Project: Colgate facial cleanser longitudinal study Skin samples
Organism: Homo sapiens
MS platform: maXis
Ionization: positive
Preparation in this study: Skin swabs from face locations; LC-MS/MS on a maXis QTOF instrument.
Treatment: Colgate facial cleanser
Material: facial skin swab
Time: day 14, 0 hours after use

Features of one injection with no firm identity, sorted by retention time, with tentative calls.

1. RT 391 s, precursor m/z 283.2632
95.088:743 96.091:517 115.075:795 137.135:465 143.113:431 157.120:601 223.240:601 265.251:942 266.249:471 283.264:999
Composition C18H35O2+; not identified further. Much of the strong signal is not assigned to this ion.

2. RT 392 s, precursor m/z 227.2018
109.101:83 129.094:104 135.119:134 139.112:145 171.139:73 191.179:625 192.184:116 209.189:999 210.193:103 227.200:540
[M+H]+ of C14H26O2; a weak lead is delta-Tetradecalactone, CCCCCCCCCC1CCCC(=O)O1 or something close to it. (p = 0.51).
Peak formulas, by exact mass: 227.200: precursor; 209.189: C14H25O+ (loss of H2O); 191.179: C14H23+ (loss of 2 H2O); 171.139: C10H19O2+ (loss of C4H8); 139.112: C9H15O+ (loss of C5H12O); 109.101: C8H13+ (loss of C6H14O2)
Candidates for C14H26O2 [M+H]+, with the chance of each: delta-Tetradecalactone, CCCCCCCCCC1CCCC(=O)O1: 36%; gamma-Tetradecalactone, CCCCCCCCCCC1CCC(=O)O1: 7%; 8-heptyloxocan-2-one, CCCCCCCC1CCCCCC(=O)O1: 4%; something else: 53%

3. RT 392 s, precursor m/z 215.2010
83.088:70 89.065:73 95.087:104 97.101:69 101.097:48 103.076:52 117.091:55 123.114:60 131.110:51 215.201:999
Likely formula C13H26O2 ([M+H]+, ion C13H27O2+).

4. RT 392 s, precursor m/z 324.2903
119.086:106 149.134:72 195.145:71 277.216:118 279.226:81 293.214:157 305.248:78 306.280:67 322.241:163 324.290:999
Ion formula probably C20H38NO2+.

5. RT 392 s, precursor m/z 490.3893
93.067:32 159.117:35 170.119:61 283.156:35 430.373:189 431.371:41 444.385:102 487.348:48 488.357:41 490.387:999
Ion formula probably C30H52NO4+.

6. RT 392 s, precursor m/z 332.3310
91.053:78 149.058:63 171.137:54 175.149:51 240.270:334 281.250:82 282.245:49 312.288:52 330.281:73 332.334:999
Candidate ion formulas, none certain: C23H42N+, score 0.30.

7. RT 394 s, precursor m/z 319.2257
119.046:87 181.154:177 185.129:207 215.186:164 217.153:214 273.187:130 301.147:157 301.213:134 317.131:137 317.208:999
Candidate ion formulas, none certain: C20H31O3+, score 0.68.

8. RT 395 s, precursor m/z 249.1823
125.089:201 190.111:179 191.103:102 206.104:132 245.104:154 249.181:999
Ion formula probably C14H26NaO2+. A better scan would help confirm this.

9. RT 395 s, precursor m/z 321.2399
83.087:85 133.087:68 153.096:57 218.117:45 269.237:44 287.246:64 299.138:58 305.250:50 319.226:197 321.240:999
Ion formula probably C20H33O3+. A better scan would help confirm this.

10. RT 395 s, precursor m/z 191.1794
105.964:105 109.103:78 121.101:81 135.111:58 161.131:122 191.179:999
Composition C14H23+; not identified further. Possibly formed in the source.

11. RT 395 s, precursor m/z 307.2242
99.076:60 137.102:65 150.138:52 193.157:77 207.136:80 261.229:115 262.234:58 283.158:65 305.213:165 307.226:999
Ion formula probably C19H31O3+. A better scan would help confirm this.

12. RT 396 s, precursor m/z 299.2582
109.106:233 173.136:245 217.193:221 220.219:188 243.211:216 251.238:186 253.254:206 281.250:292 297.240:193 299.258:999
Composition C18H35O3+; not identified further.

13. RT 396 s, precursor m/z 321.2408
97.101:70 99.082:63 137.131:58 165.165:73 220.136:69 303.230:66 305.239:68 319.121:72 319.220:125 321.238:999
Ion formula probably C18H34NaO3+. Another ion of the same compound would help confirm this.

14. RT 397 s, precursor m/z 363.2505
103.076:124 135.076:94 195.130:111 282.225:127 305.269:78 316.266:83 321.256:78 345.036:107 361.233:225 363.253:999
Ion formula probably C22H35O4+. A better scan would help confirm this.

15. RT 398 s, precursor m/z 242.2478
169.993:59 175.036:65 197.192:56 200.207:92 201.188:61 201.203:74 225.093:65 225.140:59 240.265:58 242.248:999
Ion formula probably C15H32NO+. A better scan would help confirm this.

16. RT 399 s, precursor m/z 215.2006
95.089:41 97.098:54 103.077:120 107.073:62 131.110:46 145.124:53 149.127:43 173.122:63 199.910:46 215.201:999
Likely formula C13H26O2 ([M+H]+, ion C13H27O2+).

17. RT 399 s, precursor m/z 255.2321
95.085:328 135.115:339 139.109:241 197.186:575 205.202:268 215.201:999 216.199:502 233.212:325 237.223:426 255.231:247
Likely formula C16H30O2 ([M+H]+, ion C16H31O2+).

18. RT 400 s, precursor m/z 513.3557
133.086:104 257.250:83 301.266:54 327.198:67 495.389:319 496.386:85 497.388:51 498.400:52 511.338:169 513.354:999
Ion formula probably C30H50NaO5+. A better scan would help confirm this.

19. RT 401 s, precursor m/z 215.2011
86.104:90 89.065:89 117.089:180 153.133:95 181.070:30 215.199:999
Composition C13H27O2+; not identified further. A better scan would help confirm this.

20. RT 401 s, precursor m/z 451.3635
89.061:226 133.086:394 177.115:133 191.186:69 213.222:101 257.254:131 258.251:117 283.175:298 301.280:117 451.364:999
Likely formula C24H50O7 ([M+H]+, ion C24H51O7+).

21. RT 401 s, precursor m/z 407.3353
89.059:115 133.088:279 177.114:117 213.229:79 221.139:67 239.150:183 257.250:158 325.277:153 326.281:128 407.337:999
Ion formula probably C22H47O6+.

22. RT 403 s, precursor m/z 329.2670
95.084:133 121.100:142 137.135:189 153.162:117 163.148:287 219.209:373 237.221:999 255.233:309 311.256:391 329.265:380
Likely formula C19H36O4 ([M+H]+, ion C19H37O4+). (p = 0.92).
Peak formulas, by exact mass: 329.265: precursor; 311.256: C19H35O3+ (loss of H2O); 255.233: C16H31O2+ (loss of C3H6O2); 237.221: C16H29O+ (loss of C3H8O3); 219.209: C16H27+ (loss of C3H10O4); 163.148: C12H19+ (loss of C7H18O4); 121.100: C9H13+; 95.084: C7H11+

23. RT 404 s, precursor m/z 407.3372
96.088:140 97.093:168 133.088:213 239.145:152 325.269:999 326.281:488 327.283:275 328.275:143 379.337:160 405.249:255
Composition C22H47O6+; not identified further. A better scan would help confirm this. Much of the strong signal is not assigned to this ion.

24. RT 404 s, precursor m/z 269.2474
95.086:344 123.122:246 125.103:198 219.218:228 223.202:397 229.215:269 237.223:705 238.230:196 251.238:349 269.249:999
Likely formula C17H32O2 ([M+H]+, ion C17H33O2+).

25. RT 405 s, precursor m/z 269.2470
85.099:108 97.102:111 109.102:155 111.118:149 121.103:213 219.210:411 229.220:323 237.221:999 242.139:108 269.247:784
Likely formula C17H32O2 ([M+H]+, ion C17H33O2+). (p = 0.99).
Peak formulas, by exact mass: 269.247: precursor; 237.221: C16H29O+ (loss of CH4O); 219.210: C16H27+ (loss of CH6O2); 111.118: C8H15+ (loss of C9H18O2); 109.102: C8H13+ (loss of C9H20O2); 97.102: C7H13+ (loss of C10H20O2)

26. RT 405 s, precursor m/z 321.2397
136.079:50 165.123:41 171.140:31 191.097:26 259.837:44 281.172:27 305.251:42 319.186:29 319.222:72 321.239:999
Ion formula probably C20H33O3+. A better scan would help confirm this.

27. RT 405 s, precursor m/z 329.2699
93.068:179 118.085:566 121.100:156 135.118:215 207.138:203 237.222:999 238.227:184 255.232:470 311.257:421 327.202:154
A weak lead: MG 16:1, C19H36O4, [M+H]+. (p = 0.65).
Peak formulas, by exact mass: 311.257: C19H35O3+ (loss of H2O); 255.232: C16H31O2+ (loss of C3H6O2); 237.222: C16H29O+ (loss of C3H8O3); 121.100: C9H13+; 93.068: C7H9+

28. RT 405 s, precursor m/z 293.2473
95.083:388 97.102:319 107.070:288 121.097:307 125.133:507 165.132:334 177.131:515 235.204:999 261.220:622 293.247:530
Composition C19H33O2+; not identified further.

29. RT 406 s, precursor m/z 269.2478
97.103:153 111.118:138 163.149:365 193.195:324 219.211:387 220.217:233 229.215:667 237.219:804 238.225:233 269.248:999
Composition C17H33O2+; not identified further. (p = 1.00).
Peak formulas, by exact mass: 269.248: precursor; 237.219: C16H29O+ (loss of CH4O); 229.215: C14H29O2+ (loss of C3H4); 219.211: C16H27+ (loss of CH6O2); 193.195: C14H25+ (loss of C3H8O2); 111.118: C8H15+ (loss of C9H18O2)

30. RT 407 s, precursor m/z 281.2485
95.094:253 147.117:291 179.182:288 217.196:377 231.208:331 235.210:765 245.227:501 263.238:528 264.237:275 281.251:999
Losses from the precursor: H2O to 263.238, 2 H2O to 245.227.

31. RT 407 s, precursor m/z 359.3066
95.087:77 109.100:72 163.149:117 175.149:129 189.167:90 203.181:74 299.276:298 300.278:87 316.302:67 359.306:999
Likely formula C23H38N2O ([M+H]+, ion C23H39N2O+).

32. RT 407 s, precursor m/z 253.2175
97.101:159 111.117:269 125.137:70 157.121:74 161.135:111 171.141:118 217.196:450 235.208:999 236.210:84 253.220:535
Losses from the precursor: H2O to 235.208, 2 H2O to 217.196. Low-mass fragments fit 111.117 C8H15+, 97.101 C7H13+.

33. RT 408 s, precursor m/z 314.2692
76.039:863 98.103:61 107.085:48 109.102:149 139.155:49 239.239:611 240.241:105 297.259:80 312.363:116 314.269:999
[M+H]+ of C18H35NO3; a weak lead is N-palmitoylglycine, CCCCCCCCCCCCCCCC(=O)NCC(=O)O or something close to it. A better scan would help confirm this. (p = 0.53).
Peak formulas, by exact mass: 314.269: precursor; 109.102: C8H13+; 107.085: C8H11+; 76.039: C2H6NO2+
Candidates for C18H35NO3 [M+H]+, with the chance of each: N-palmitoylglycine, CCCCCCCCCCCCCCCC(=O)NCC(=O)O: 53%; something else: 47%

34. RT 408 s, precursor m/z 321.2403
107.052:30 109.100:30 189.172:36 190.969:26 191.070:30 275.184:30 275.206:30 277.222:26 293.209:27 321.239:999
Composition C20H33O3+; not identified further. A better scan would help confirm this.
